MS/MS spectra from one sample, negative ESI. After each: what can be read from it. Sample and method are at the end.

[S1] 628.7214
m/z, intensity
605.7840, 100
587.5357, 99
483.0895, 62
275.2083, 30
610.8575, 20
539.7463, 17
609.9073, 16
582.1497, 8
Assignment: Reads as inorganic or metal-containing ion. (p = 0.65). tR 5.1 min. Energy setting: 35.

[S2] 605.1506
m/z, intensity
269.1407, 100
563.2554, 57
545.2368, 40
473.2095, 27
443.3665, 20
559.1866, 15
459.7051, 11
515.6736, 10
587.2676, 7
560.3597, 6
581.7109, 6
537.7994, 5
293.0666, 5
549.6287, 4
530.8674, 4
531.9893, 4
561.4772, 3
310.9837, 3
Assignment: Tentative composition C28H29O15-. Much of the strong signal is not assigned to this ion. tR 5.5 min. Energy setting: 35.

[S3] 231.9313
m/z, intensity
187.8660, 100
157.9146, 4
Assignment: Reads as inorganic or metal-containing ion. (p = 0.65). tR 5.6 min. Energy setting: 35.

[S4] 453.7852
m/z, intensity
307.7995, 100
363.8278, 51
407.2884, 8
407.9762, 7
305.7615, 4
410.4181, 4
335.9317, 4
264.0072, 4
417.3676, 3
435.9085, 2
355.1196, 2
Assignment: Reads as inorganic or metal-containing ion. (p = 0.65). tR 5.7 min. Energy setting: 35.

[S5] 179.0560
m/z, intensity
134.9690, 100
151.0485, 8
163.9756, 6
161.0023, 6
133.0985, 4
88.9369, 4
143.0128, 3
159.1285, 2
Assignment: Tentative composition C6H11O6-. Much of the strong signal is not assigned to this ion. The spectrum may be mixed. tR 6.1 min. Energy setting: 35.

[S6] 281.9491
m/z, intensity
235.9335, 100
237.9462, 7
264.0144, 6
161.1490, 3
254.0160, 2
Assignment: Reads as inorganic or metal-containing ion. (p = 0.65). tR 6.3 min. Energy setting: 35.

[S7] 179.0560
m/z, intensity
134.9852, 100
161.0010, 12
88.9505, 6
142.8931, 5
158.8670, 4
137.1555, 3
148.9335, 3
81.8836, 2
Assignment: Tentative composition C6H11O6-. Much of the strong signal is not assigned to this ion. tR 6.8 min. Energy setting: 35.

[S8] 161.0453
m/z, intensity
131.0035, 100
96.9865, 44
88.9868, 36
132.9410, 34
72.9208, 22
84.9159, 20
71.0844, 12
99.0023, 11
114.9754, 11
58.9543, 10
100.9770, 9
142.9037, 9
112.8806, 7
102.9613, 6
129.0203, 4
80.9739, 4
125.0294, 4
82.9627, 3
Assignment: Tentative composition C6H9O5-. Another ion of the same compound would help confirm this. Much of the strong signal is not assigned to this ion. tR 6.8 min. Energy setting: 35.

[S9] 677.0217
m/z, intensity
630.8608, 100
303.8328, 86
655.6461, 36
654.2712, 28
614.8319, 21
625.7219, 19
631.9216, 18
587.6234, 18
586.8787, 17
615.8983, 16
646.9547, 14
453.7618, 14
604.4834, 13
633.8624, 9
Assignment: Reads as inorganic or metal-containing ion. (p = 0.65). tR 7.6 min. Energy setting: 35.

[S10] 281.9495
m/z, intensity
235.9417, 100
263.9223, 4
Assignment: Reads as inorganic or metal-containing ion. (p = 0.65). tR 7.9 min. Energy setting: 35.

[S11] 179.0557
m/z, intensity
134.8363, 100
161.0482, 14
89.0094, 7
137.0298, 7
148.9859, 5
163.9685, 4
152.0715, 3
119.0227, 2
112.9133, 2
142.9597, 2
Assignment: Tentative composition C6H11O6-. Much of the strong signal is not assigned to this ion. tR 7.9 min. Energy setting: 35.

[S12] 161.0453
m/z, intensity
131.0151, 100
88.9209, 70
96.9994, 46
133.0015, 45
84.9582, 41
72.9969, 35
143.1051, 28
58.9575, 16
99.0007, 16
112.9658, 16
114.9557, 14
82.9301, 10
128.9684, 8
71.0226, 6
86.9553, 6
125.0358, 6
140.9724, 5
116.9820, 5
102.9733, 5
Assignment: Tentative composition C6H9O5-. Another ion of the same compound would help confirm this. Much of the strong signal is not assigned to this ion. tR 8.1 min. Energy setting: 35.

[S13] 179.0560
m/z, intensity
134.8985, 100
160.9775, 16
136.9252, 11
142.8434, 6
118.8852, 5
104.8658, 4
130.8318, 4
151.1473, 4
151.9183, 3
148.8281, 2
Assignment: Tentative composition C6H11O6-. Much of the strong signal is not assigned to this ion. tR 8.6 min. Energy setting: 35.

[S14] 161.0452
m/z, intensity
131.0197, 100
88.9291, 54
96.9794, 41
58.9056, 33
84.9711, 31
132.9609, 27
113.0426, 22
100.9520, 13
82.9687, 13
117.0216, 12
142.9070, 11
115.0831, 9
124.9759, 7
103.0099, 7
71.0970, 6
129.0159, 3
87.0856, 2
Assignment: Tentative composition C6H9O5-. Much of the strong signal is not assigned to this ion. tR 8.7 min. Energy setting: 35.

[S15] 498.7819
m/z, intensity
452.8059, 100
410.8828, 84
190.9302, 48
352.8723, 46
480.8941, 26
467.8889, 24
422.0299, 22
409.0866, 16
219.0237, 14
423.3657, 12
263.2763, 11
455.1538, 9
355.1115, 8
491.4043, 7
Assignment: Reads as inorganic or metal-containing ion. (p = 0.65). tR 8.8 min. Energy setting: 35.

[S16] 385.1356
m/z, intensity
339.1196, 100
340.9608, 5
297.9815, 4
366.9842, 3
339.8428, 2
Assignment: Formula candidates: C15H21N4O8- 0.08. tR 8.8 min. Energy setting: 35.

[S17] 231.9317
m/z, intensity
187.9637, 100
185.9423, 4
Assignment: Reads as inorganic or metal-containing ion. (p = 0.65). tR 8.9 min. Energy setting: 35.

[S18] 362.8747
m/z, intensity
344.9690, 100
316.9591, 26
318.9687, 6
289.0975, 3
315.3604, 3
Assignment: Reads as inorganic or metal-containing ion. (p = 0.65). tR 9.1 min. Energy setting: 35.

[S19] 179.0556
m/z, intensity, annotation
135.0305, 100, C4H7O5- (loss of C2H4O)
160.9570, 26, 
151.1101, 23, 
119.0122, 10, 
136.0361, 7, 
142.9267, 7, 
113.0511, 7, 
86.9434, 5, 
164.0163, 5, 
148.9069, 4, 
130.9456, 3, 
104.8503, 2, 
123.1116, 2, 
75.0142, 2, 
Assignment: Tentative composition C6H11O6-. (p = 0.83). tR 9.2 min. Energy setting: 35.

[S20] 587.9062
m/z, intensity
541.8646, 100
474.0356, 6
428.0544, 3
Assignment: Reads as inorganic or metal-containing ion. (p = 0.65). tR 9.5 min. Energy setting: 35.

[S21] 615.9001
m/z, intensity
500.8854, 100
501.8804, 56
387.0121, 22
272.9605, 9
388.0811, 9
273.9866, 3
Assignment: Reads as inorganic or metal-containing ion. (p = 0.65). tR 9.6 min. Energy setting: 35.

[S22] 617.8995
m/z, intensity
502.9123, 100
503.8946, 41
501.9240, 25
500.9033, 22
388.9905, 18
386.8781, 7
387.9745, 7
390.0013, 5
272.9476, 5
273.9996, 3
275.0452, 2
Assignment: Reads as inorganic or metal-containing ion. (p = 0.65). tR 9.9 min. Energy setting: 35.

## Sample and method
Listed for the study as a whole: Petroselinum crispum, blank sample
Mass spectrometer: LTQ-FT (Thermo Fisher Scientific)
Sample metadata: cultivar: Paramount; treatment: cultivation shelf grown, 15N labeled; organism: Petroselinum crispum; tissue: root
Data set: LC-MS analysis of parsley
Repository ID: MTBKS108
